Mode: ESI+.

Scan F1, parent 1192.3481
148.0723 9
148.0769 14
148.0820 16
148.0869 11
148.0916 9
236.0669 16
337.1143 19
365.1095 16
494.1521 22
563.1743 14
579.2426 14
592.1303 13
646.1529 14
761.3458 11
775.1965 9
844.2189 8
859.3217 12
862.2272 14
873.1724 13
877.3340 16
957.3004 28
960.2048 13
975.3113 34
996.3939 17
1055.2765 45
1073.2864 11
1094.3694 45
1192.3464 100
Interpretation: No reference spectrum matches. No formula scored well. Neutral losses: H3PO4 to 1094.3694. Retention time: 8.8 min.

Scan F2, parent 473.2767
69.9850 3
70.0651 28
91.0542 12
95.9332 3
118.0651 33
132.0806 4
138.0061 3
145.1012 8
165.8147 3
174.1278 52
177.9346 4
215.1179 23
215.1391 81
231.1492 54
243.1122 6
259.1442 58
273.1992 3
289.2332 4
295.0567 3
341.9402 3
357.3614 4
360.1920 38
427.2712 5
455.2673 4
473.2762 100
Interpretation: Best ion formula, uncertain: C25H37N4O5+. Confidence 0.71. Retention time: 10.5 min.

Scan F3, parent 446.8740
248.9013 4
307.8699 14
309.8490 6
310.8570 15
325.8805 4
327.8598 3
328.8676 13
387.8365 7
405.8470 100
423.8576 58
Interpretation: Reads as inorganic or metal-containing ion. Confidence 0.80. Retention time: 8.9 min.

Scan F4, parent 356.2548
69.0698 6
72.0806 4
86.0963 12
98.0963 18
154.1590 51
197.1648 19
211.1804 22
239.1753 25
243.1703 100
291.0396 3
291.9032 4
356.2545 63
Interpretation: Likely formula C18H33N3O4 ([M+H]+, ion C18H34N3O4+). Class: Carboxylic acids and derivatives. Confidence 0.80. Retention time: 9.2 min.

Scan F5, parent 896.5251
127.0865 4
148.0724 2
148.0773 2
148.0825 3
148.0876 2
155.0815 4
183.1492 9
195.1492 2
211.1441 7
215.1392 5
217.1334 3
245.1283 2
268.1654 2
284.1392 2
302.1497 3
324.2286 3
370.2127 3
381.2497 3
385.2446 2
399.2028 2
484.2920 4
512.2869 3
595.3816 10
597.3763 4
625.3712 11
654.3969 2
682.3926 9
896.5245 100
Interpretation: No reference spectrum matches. No formula scored well. Small ions: 155.0815 C7H11N2O2+, 127.0865 C6H11N2O+. Retention time: 9.1 min.

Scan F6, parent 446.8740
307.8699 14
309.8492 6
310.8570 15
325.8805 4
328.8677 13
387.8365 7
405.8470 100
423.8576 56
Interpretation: Reads as inorganic or metal-containing ion. Confidence 0.80. Retention time: 10.5 min.

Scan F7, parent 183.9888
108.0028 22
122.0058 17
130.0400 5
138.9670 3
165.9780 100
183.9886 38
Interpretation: [M+H]+ of C7H5NOS2; best candidate, uncertain: 2-hydroxysulfanyl-1,3-benzothiazole, OSc1nc2ccccc2s1. Confidence 0.59. Retention time: 9.7 min.
Chance of each structure for C7H5NOS2 [M+H]+: 2-hydroxysulfanyl-1,3-benzothiazole, OSc1nc2ccccc2s1: 0.59 | other: 0.41

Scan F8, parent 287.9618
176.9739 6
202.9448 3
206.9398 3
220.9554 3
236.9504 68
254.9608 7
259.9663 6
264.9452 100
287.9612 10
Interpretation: Reads as inorganic or metal-containing ion. Confidence 0.80. Retention time: 10.5 min.

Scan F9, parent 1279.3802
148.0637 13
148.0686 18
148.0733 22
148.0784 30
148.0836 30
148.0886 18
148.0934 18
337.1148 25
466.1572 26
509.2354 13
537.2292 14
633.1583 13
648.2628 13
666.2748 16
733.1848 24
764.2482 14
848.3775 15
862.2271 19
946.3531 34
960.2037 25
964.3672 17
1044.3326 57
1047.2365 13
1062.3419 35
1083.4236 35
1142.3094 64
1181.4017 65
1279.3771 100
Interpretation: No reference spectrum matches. No formula scored well. Neutral losses: H3PO4 to 1181.4017. Retention time: 9.1 min.

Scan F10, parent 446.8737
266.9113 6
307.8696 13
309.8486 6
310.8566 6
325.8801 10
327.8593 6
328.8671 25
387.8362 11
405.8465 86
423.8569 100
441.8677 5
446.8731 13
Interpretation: Reads as inorganic or metal-containing ion. Confidence 0.80. Retention time: 9.7 min.

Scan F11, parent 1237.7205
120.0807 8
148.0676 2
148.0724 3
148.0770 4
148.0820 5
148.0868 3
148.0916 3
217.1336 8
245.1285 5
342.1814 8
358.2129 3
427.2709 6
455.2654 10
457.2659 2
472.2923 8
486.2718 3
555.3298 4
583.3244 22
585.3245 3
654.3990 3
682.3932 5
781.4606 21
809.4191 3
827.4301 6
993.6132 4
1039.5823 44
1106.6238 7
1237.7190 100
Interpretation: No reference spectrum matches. No formula scored well. Small ions: 120.0807 C8H10N+. Possible markers: 120.0807 (phenylalanine immonium). Retention time: 9.3 min.

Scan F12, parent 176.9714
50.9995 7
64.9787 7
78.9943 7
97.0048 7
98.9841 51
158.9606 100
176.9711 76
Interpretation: [M+H]+ of CH6O6P2; best candidate, uncertain: Medronic acid, O=P(O)(O)CP(=O)(O)O. Confidence 0.65. Retention time: 10.0 min.
Chance of each structure for CH6O6P2 [M+H]+: Medronic acid, O=P(O)(O)CP(=O)(O)O: 0.65 | other: 0.35

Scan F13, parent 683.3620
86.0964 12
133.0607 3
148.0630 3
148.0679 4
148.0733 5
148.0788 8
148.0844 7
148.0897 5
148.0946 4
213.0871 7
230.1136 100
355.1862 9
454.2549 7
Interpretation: Likely formula C31H50N6O11 ([M+H]+, ion C31H51N6O11+). This scan alone may not settle the call. Confidence 0.78. Retention time: 10.6 min.

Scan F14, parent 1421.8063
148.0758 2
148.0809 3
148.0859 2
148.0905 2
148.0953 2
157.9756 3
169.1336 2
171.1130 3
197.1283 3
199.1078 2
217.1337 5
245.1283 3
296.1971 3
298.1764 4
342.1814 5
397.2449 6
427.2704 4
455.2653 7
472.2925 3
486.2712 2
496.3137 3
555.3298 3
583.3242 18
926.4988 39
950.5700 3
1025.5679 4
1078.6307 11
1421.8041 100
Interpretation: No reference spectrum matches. No formula scored well. Small ions: 171.1130 C8H15N2O2+, 169.1336 C9H17N2O+. Retention time: 9.5 min.

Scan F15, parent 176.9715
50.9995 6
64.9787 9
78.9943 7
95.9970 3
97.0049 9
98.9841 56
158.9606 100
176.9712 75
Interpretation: [M+H]+ of CH6O6P2; best candidate, uncertain: Medronic acid, O=P(O)(O)CP(=O)(O)O. Class: Organic phosphonic acids and derivatives. Confidence 0.65. Retention time: 9.5 min.
Chance of each structure for CH6O6P2 [M+H]+: Medronic acid, O=P(O)(O)CP(=O)(O)O: 0.65 | other: 0.35

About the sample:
Mass spectrometer: Orbitrap Fusion Lumos
Preparation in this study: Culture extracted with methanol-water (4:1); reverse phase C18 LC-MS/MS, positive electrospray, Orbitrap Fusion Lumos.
Sample metadata: bile acid set: conjugated (TG); material: bacterial culture; run type: medium control; method: C18 reverse phase, positive ESI, Orbitrap Fusion Lumos; strain: BL21(DE3); extract: methanol-water (4:1); genotype: expressing Bifidobacterium bile salt hydrolase
Dataset: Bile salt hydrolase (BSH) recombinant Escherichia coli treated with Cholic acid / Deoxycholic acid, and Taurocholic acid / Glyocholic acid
